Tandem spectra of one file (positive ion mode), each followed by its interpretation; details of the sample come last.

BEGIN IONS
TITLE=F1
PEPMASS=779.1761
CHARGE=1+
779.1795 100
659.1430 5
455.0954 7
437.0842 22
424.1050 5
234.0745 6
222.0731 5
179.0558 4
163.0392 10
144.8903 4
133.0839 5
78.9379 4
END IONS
Tentatively Isovitexin 7-O-(6'''-caffeoyl)-glucopyranoside, O=C(C=Cc1ccc(O)c(O)c1)OCC1OC(Oc2cc3oc(-c4ccc(O)cc4)cc(=O)c3c(O)c2C2OC(CO)C(O)C(O)C2O)C(O)C(O)C1O or a related isomer (C36H36O18, [M+Na]+). A better scan would help confirm this. Elutes at 2.6 min.
Structure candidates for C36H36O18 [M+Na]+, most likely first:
- Isovitexin 7-O-(6'''-caffeoyl)-glucopyranoside, O=C(C=Cc1ccc(O)c(O)c1)OCC1OC(Oc2cc3oc(-c4ccc(O)cc4)cc(=O)c3c(O)c2C2OC(CO)C(O)C(O)C2O)C(O)C(O)C1O 11%
- O=C(C=Cc1ccc(O)c(O)c1)OCC1OC(OC2C(c3c(O)cc4oc(-c5ccc(O)cc5)cc(=O)c4c3O)OC(CO)C(O)C2O)C(O)C(O)C1O 5%
- other 84%
Peak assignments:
- m/z 163.0392 C9H7O3+
- m/z 179.0558 C6H11O6+
- m/z 437.0842 C21H18NaO9+
- m/z 455.0954 C21H20NaO10+
- m/z 659.1430 C34H27O14+
- m/z 779.1795 precursor

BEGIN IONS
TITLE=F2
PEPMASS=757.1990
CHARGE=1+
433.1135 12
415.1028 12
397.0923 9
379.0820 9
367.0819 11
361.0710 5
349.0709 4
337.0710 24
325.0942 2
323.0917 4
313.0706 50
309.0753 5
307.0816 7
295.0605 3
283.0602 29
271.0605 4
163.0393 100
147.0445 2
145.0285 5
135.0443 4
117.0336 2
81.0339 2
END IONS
Tentatively O=C(C=Cc1ccc(O)c(O)c1)OCC1OC(OC2C(c3c(O)cc4oc(-c5ccc(O)cc5)cc(=O)c4c3O)OC(CO)C(O)C2O)C(O)C(O)C1O or a related isomer (C36H36O18, [M+H]+). Elutes at 2.5 min.
Structure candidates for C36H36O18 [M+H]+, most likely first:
- O=C(C=Cc1ccc(O)c(O)c1)OCC1OC(OC2C(c3c(O)cc4oc(-c5ccc(O)cc5)cc(=O)c4c3O)OC(CO)C(O)C2O)C(O)C(O)C1O 23%
- Isovitexin 7-O-(6'''-caffeoyl)-glucopyranoside, O=C(C=Cc1ccc(O)c(O)c1)OCC1OC(Oc2cc3oc(-c4ccc(O)cc4)cc(=O)c3c(O)c2C2OC(CO)C(O)C(O)C2O)C(O)C(O)C1O 8%
- other 69%
Peak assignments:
- m/z 145.0285 C9H5O2+
- m/z 163.0393 C9H7O3+
- m/z 271.0605 C15H11O5+
- m/z 283.0602 C16H11O5+
- m/z 307.0816 C15H15O7+
- m/z 309.0753 C18H13O5+
- m/z 313.0706 C17H13O6+
- m/z 323.0917 C19H15O5+
- m/z 337.0710 C19H13O6+
- m/z 361.0710 C21H13O6+
- m/z 367.0819 C20H15O7+
- m/z 379.0820 C21H15O7+
- m/z 397.0923 C21H17O8+
- m/z 415.1028 C21H19O9+
- m/z 433.1135 C21H21O10+

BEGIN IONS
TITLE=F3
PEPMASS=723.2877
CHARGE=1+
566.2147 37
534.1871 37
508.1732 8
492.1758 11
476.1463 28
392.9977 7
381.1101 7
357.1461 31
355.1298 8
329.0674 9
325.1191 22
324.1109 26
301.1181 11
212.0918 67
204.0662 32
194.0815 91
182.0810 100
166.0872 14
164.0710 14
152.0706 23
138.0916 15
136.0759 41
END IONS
Fragments with one fitting formula: 166.0872 C9H12NO2+, 138.0916 C8H12NO+, 136.0759 C8H10NO+. Formula: undetermined. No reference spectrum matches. Elutes at 3.1 min.

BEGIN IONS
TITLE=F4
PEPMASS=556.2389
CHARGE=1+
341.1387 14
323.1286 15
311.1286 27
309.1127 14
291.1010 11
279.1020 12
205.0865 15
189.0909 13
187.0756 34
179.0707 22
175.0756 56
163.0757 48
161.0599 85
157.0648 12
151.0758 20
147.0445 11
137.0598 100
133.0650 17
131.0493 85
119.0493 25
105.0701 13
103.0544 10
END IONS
Tentatively COc1cc(C(OC2OC(CO)C(O)C(O)C2O)C(CO)Oc2ccc(C=CCO)cc2OC)ccc1O or a related isomer (C26H34O12, [M+NH4]+). Elutes at 2.0 min.
Structure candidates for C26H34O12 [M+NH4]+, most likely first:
- Citrusin A, COc1cc(C=CCO)ccc1OC(CO)C(O)c1ccc(OC2OC(CO)C(O)C(O)C2O)c(OC)c1 30%
- COc1ccc(C(OC2OC(CO)C(O)C(O)C2O)C(CO)Oc2ccc(C=CCO)cc2OC)cc1O 13%
- COc1cc(C(OC2OC(CO)C(O)C(O)C2O)C(CO)Oc2ccc(C=CCO)cc2OC)ccc1O 11%
- COc1cc(C(O)C(CO)Oc2ccc(C=CCOC3OC(CO)C(O)C(O)C3O)cc2OC)ccc1O 7%
- COc1cc(C(O)C(COC2OC(CO)C(O)C(O)C2O)Oc2ccc(C=CCO)cc2OC)ccc1O 7%
- other 32%
Peak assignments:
- m/z 103.0544 C8H7+
- m/z 105.0701 C8H9+
- m/z 119.0493 C8H7O+
- m/z 131.0493 C9H7O+
- m/z 133.0650 C9H9O+
- m/z 137.0598 C8H9O2+
- m/z 147.0445 C9H7O2+
- m/z 151.0758 C9H11O2+
- m/z 157.0648 C11H9O+
- m/z 161.0599 C10H9O2+
- m/z 163.0757 C10H11O2+
- m/z 175.0756 C11H11O2+
- m/z 179.0707 C10H11O3+
- m/z 187.0756 C12H11O2+
- m/z 189.0909 C12H13O2+
- m/z 205.0865 C12H13O3+
- m/z 279.1020 C18H15O3+
- m/z 291.1010 C19H15O3+

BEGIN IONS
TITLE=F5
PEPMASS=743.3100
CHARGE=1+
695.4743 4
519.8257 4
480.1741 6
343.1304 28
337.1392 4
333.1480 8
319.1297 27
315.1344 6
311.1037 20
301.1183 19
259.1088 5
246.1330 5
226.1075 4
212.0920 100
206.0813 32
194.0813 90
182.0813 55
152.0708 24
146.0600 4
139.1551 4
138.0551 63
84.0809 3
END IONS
Fragments with one fitting formula: 152.0708 C8H10NO2+, 138.0551 C7H8NO2+. Formula: undetermined. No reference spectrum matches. Elutes at 2.4 min.

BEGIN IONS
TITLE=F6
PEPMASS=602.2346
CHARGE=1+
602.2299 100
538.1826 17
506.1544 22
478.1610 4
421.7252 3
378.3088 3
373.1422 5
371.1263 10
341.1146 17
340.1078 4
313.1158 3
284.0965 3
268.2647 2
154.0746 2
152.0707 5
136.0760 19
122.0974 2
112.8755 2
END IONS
Fragments with one fitting formula: 152.0707 C8H10NO2+, 136.0760 C8H10NO+. Formula: undetermined. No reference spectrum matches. Elutes at 3.0 min.

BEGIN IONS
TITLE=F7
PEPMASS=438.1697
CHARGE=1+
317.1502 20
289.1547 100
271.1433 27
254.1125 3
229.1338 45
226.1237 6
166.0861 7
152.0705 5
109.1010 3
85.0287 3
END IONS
Ranked ion formulas (unconfirmed): C20H28N3O6S+ (score 0.79, explains 100%). The first would be C20H27N3O6S as [M+H]+. Assuming C20H28N3O6S+: main product ions: 317.1502 C17H21N2O4+, 289.1547 C16H21N2O3+, 271.1433 C16H19N2O2+, 229.1338 C14H17N2O+, 226.1237 C15H16NO+, 166.0861 C9H12NO2+, 152.0705 C8H10NO2+. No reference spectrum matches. Elutes at 2.4 min.

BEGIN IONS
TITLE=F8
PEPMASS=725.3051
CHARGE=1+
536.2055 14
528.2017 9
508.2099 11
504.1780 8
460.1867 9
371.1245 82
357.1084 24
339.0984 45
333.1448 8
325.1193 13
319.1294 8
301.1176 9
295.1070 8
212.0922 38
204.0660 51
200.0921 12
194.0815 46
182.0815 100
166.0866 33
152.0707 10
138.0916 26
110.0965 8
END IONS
Fragments with one fitting formula: 152.0707 C8H10NO2+, 138.0916 C8H12NO+, 110.0965 C7H12N+. Formula: undetermined. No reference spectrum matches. Elutes at 2.8 min.

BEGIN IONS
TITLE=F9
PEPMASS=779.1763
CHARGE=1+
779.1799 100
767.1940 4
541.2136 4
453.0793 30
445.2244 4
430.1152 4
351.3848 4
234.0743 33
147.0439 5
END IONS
Tentatively Isovitexin 7-O-(6'''-caffeoyl)-glucopyranoside, O=C(C=Cc1ccc(O)c(O)c1)OCC1OC(Oc2cc3oc(-c4ccc(O)cc4)cc(=O)c3c(O)c2C2OC(CO)C(O)C(O)C2O)C(O)C(O)C1O or a related isomer (C36H36O18, [M+Na]+). Class: Flavonoids. A better scan would help confirm this. Elutes at 2.5 min.
Structure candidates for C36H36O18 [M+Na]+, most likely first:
- Isovitexin 7-O-(6'''-caffeoyl)-glucopyranoside, O=C(C=Cc1ccc(O)c(O)c1)OCC1OC(Oc2cc3oc(-c4ccc(O)cc4)cc(=O)c3c(O)c2C2OC(CO)C(O)C(O)C2O)C(O)C(O)C1O 11%
- O=C(C=Cc1ccc(O)c(O)c1)OCC1OC(OC2C(c3c(O)cc4oc(-c5ccc(O)cc5)cc(=O)c4c3O)OC(CO)C(O)C2O)C(O)C(O)C1O 5%
- other 84%
Peak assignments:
- m/z 147.0439 C9H7O2+
- m/z 453.0793 C21H18NaO10+
- m/z 779.1799 precursor

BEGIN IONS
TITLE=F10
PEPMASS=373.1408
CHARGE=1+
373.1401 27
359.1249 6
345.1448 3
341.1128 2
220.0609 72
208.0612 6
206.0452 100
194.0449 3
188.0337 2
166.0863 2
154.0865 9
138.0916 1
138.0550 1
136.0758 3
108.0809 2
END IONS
Ion formula probably C19H21N2O6+. Elutes at 2.7 min.
Peak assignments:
- m/z 154.0865 C8H12NO2+
- m/z 206.0452 C10H8NO4+
- m/z 208.0612 C10H10NO4+
- m/z 220.0609 C11H10NO4+
- m/z 359.1249 C18H19N2O6+ loss of CH2
- m/z 373.1401 precursor

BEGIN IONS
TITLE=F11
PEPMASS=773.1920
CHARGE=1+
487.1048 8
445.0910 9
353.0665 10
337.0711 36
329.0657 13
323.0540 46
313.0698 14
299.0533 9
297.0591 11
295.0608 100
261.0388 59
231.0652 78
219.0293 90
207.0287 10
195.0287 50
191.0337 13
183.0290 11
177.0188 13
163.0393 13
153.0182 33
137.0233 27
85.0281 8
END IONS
Ion C36H37O19+, likely [M+H]+ of C36H36O19; structure open. Elutes at 2.0 min.
Peak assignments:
- m/z 85.0281 C4H5O2+
- m/z 137.0233 C7H5O3+
- m/z 153.0182 C7H5O4+
- m/z 163.0393 C9H7O3+
- m/z 177.0188 C9H5O4+
- m/z 183.0290 C8H7O5+
- m/z 191.0337 C10H7O4+
- m/z 195.0287 C9H7O5+
- m/z 207.0287 C10H7O5+
- m/z 219.0293 C11H7O5+
- m/z 231.0652 C13H11O4+
- m/z 261.0388 C13H9O6+
- m/z 295.0608 C17H11O5+
- m/z 313.0698 C17H13O6+
- m/z 323.0540 C18H11O6+
- m/z 329.0657 C17H13O7+
- m/z 337.0711 C19H13O6+
- m/z 353.0665 C19H13O7+
- m/z 445.0910 C25H17O8+
- m/z 487.1048 C27H19O9+

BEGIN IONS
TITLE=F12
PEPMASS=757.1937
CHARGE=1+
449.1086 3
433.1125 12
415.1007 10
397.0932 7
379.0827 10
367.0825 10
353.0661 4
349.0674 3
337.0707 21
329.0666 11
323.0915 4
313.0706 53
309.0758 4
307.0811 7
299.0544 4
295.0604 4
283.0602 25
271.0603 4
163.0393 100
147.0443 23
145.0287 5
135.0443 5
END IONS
Tentatively O=C(C=Cc1ccc(O)c(O)c1)OCC1OC(OC2C(c3c(O)cc4oc(-c5ccc(O)cc5)cc(=O)c4c3O)OC(CO)C(O)C2O)C(O)C(O)C1O or a related isomer (C36H36O18, [M+H]+). Elutes at 2.6 min.
Structure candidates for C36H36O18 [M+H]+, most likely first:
- O=C(C=Cc1ccc(O)c(O)c1)OCC1OC(OC2C(c3c(O)cc4oc(-c5ccc(O)cc5)cc(=O)c4c3O)OC(CO)C(O)C2O)C(O)C(O)C1O 23%
- Isovitexin 7-O-(6'''-caffeoyl)-glucopyranoside, O=C(C=Cc1ccc(O)c(O)c1)OCC1OC(Oc2cc3oc(-c4ccc(O)cc4)cc(=O)c3c(O)c2C2OC(CO)C(O)C(O)C2O)C(O)C(O)C1O 8%
- other 69%
Peak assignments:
- m/z 135.0443 C8H7O2+
- m/z 145.0287 C9H5O2+
- m/z 147.0443 C9H7O2+
- m/z 163.0393 C9H7O3+
- m/z 271.0603 C15H11O5+
- m/z 283.0602 C16H11O5+
- m/z 299.0544 C16H11O6+
- m/z 307.0811 C15H15O7+
- m/z 309.0758 C18H13O5+
- m/z 313.0706 C17H13O6+
- m/z 329.0666 C17H13O7+
- m/z 337.0707 C19H13O6+
- m/z 367.0825 C20H15O7+
- m/z 379.0827 C21H15O7+
- m/z 397.0932 C21H17O8+
- m/z 433.1125 C21H21O10+

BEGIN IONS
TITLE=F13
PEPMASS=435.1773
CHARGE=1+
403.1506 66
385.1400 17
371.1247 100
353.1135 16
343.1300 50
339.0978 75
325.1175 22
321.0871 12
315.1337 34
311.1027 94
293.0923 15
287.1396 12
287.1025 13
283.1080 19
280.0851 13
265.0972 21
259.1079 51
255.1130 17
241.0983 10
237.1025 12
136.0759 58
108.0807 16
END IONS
Ion C21H27N2O8+, likely [M+H]+ of C21H26N2O8; structure open. Elutes at 3.1 min.
Peak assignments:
- m/z 108.0807 C7H10N+
- m/z 136.0759 C8H10NO+
- m/z 237.1025 C15H13N2O+
- m/z 241.0983 C14H13N2O2+
- m/z 255.1130 C15H15N2O2+
- m/z 259.1079 C14H15N2O3+
- m/z 283.1080 C16H15N2O3+
- m/z 287.1025 C15H15N2O4+
- m/z 287.1396 C16H19N2O3+
- m/z 315.1337 C17H19N2O4+
- m/z 321.0871 C18H13N2O4+
- m/z 325.1175 C18H17N2O4+
- m/z 339.0978 C18H15N2O5+ loss of C3H12O3
- m/z 343.1300 C18H19N2O5+ loss of C3H8O3
- m/z 353.1135 C19H17N2O5+ loss of C2H10O3
- m/z 371.1247 C19H19N2O6+ loss of C2H8O2
- m/z 385.1400 C20H21N2O6+ loss of CH6O2
- m/z 403.1506 C20H23N2O7+ loss of CH4O

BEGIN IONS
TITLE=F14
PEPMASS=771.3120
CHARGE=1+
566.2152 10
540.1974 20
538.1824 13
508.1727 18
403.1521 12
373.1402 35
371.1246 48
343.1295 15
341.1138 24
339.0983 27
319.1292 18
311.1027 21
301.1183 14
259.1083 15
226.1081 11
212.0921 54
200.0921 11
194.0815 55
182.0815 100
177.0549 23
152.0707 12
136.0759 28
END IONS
Fragments with one fitting formula: 152.0707 C8H10NO2+, 136.0759 C8H10NO+. Formula: undetermined. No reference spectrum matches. Elutes at 2.7 min.

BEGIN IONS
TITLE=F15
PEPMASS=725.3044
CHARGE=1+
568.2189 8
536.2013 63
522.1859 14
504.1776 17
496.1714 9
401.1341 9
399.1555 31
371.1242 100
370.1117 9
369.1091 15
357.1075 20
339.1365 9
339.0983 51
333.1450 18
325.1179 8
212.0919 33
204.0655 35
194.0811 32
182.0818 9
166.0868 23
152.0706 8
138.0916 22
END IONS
Fragments with one fitting formula: 166.0868 C9H12NO2+, 152.0706 C8H10NO2+, 138.0916 C8H12NO+. Formula: undetermined. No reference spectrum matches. Elutes at 2.9 min.

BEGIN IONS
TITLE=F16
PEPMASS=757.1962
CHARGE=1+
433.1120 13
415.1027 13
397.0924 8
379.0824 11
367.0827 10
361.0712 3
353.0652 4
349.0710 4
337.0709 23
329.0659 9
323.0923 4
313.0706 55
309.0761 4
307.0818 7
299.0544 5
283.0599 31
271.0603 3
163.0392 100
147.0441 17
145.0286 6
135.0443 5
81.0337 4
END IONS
Tentatively O=C(C=Cc1ccc(O)c(O)c1)OCC1OC(OC2C(c3c(O)cc4oc(-c5ccc(O)cc5)cc(=O)c4c3O)OC(CO)C(O)C2O)C(O)C(O)C1O or a related isomer (C36H36O18, [M+H]+). Elutes at 2.6 min.
Structure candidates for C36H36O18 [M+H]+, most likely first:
- O=C(C=Cc1ccc(O)c(O)c1)OCC1OC(OC2C(c3c(O)cc4oc(-c5ccc(O)cc5)cc(=O)c4c3O)OC(CO)C(O)C2O)C(O)C(O)C1O 23%
- Isovitexin 7-O-(6'''-caffeoyl)-glucopyranoside, O=C(C=Cc1ccc(O)c(O)c1)OCC1OC(Oc2cc3oc(-c4ccc(O)cc4)cc(=O)c3c(O)c2C2OC(CO)C(O)C(O)C2O)C(O)C(O)C1O 8%
- other 69%
Peak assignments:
- m/z 135.0443 C8H7O2+
- m/z 145.0286 C9H5O2+
- m/z 147.0441 C9H7O2+
- m/z 163.0392 C9H7O3+
- m/z 283.0599 C16H11O5+
- m/z 299.0544 C16H11O6+
- m/z 307.0818 C15H15O7+
- m/z 313.0706 C17H13O6+
- m/z 329.0659 C17H13O7+
- m/z 337.0709 C19H13O6+
- m/z 367.0827 C20H15O7+
- m/z 379.0824 C21H15O7+
- m/z 397.0924 C21H17O8+
- m/z 415.1027 C21H19O9+
- m/z 433.1120 C21H21O10+

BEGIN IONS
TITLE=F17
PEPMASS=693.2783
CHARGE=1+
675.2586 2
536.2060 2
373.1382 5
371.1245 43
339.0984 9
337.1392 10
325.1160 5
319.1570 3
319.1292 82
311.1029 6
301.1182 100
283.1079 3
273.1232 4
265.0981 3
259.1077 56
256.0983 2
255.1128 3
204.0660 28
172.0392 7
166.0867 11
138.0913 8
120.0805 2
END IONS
Ion formula probably C35H41N4O11+. Elutes at 2.7 min.
Peak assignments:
- m/z 138.0913 C8H12NO+
- m/z 166.0867 C9H12NO2+
- m/z 172.0392 C10H6NO2+
- m/z 204.0660 C11H10NO3+
- m/z 259.1077 C14H15N2O3+
- m/z 301.1182 C16H17N2O4+
- m/z 311.1029 C17H15N2O4+
- m/z 319.1292 C16H19N2O5+
- m/z 337.1392 C16H21N2O6+
- m/z 339.0984 C18H15N2O5+
- m/z 371.1245 C19H19N2O6+
- m/z 373.1382 C19H21N2O6+

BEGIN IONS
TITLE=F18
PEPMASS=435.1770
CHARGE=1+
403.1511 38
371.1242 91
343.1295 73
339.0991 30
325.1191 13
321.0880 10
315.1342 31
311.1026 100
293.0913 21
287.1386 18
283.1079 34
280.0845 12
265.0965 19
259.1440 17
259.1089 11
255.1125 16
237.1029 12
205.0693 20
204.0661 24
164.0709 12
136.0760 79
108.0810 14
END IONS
Ion C21H27N2O8+, likely [M+H]+ of C21H26N2O8; structure open. Elutes at 2.8 min.
Peak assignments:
- m/z 108.0810 C7H10N+
- m/z 136.0760 C8H10NO+
- m/z 164.0709 C9H10NO2+
- m/z 204.0661 C11H10NO3+
- m/z 237.1029 C15H13N2O+
- m/z 255.1125 C15H15N2O2+
- m/z 259.1089 C14H15N2O3+
- m/z 259.1440 C15H19N2O2+
- m/z 283.1079 C16H15N2O3+
- m/z 287.1386 C16H19N2O3+
- m/z 315.1342 C17H19N2O4+
- m/z 321.0880 C18H13N2O4+
- m/z 325.1191 C18H17N2O4+
- m/z 339.0991 C18H15N2O5+ loss of C3H12O3
- m/z 343.1295 C18H19N2O5+ loss of C3H8O3
- m/z 371.1242 C19H19N2O6+ loss of C2H8O2
- m/z 403.1511 C20H23N2O7+ loss of CH4O

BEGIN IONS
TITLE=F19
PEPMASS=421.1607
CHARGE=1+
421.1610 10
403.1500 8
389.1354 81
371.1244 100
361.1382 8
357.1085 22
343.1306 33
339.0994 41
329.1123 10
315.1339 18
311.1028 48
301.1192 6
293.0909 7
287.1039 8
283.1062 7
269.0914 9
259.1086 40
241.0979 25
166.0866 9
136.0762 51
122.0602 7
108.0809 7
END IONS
Ion C20H25N2O8+, likely [M+H]+ of C20H24N2O8; structure open. A better scan would help confirm this. Elutes at 2.7 min.
Peak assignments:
- m/z 108.0809 C7H10N+
- m/z 122.0602 C7H8NO+
- m/z 136.0762 C8H10NO+
- m/z 166.0866 C9H12NO2+
- m/z 241.0979 C14H13N2O2+
- m/z 259.1086 C14H15N2O3+
- m/z 269.0914 C15H13N2O3+
- m/z 287.1039 C15H15N2O4+
- m/z 301.1192 C16H17N2O4+
- m/z 311.1028 C17H15N2O4+
- m/z 315.1339 C17H19N2O4+
- m/z 329.1123 C17H17N2O5+ loss of C3H8O3
- m/z 339.0994 C18H15N2O5+ loss of C2H10O3
- m/z 343.1306 C18H19N2O5+ loss of C2H6O3
- m/z 357.1085 C18H17N2O6+ loss of C2H8O2
- m/z 361.1382 C18H21N2O6+ loss of C2H4O2
- m/z 371.1244 C19H19N2O6+ loss of CH6O2
- m/z 389.1354 C19H21N2O7+ loss of CH4O
- m/z 403.1500 C20H23N2O7+ loss of H2O
- m/z 421.1610 precursor

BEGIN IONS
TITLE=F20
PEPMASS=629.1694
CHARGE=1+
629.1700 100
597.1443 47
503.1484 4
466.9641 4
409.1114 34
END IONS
Ion formula probably C25H34NaO17+. A better scan would help confirm this. Elutes at 2.4 min.
Peak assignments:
- m/z 597.1443 C24H30NaO16+ loss of CH4O
- m/z 629.1700 precursor

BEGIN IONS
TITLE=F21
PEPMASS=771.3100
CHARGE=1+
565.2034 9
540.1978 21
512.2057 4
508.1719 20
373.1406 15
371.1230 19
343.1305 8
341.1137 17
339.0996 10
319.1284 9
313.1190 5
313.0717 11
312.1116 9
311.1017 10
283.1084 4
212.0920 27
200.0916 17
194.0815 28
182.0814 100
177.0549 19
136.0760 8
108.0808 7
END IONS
Fragments with one fitting formula: 136.0760 C8H10NO+, 108.0808 C7H10N+. Formula: undetermined. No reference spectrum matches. Elutes at 2.8 min.

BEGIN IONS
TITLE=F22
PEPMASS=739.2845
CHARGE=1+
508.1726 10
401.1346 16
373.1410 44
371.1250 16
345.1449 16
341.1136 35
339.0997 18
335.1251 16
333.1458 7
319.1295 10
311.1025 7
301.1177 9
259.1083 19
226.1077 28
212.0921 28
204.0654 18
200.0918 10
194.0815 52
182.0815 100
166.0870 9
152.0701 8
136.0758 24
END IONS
Fragments with one fitting formula: 166.0870 C9H12NO2+, 136.0758 C8H10NO+. Formula: undetermined. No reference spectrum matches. Elutes at 2.8 min.

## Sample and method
Sample origin: Cucumis melo (melon)
Mass spectrometer: Q Exactive
Study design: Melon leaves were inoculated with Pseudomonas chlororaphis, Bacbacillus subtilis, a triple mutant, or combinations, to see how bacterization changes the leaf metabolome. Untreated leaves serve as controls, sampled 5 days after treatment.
Sample metadata: material: leaves; treatment: Bacillus subtilis 3610 alone; time: 5 days
Dataset: bacterized leaves
Tags: Leaves changes after bacterization
